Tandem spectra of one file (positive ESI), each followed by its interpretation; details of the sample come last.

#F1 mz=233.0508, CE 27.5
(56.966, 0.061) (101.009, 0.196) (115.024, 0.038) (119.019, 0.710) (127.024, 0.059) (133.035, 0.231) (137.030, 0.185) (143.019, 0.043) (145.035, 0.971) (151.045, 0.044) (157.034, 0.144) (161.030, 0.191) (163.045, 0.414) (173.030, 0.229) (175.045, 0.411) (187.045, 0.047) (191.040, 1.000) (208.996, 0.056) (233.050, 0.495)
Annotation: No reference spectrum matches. Formula: undetermined. Neutral losses: C2H2O to 191.040, C2H4O2 to 173.030, C5H8O4 to 101.009.

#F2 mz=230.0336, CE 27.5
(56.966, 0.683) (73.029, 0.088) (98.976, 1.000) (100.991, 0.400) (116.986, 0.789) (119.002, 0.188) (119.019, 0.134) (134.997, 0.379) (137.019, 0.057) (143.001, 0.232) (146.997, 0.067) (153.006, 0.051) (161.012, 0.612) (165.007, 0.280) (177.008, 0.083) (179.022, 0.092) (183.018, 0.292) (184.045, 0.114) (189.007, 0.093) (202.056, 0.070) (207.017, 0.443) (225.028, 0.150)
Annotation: Likely calcium adduct ion: CaC7H12NO5+. Confidence 0.70.

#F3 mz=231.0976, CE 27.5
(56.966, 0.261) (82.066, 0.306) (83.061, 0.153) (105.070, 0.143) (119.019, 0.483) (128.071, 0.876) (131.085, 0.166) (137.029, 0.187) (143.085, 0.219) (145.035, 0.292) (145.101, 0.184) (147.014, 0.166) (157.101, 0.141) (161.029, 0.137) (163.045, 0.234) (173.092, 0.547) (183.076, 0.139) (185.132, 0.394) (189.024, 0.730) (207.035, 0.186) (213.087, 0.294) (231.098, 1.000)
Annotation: Ion C9H15N2O5+, likely [M+H]+ of C9H14N2O5; structure open. Some main peaks are unassigned, so the spectrum may be mixed.

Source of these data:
Organism listed for the study: Lespedeza thunbergii subsp. Formosa
Mass spectrometer: Q Exactive
Title: Reference metabolome of Lespedeza thunbergii subsp. Formosa, several tissues, redundant spectra removed
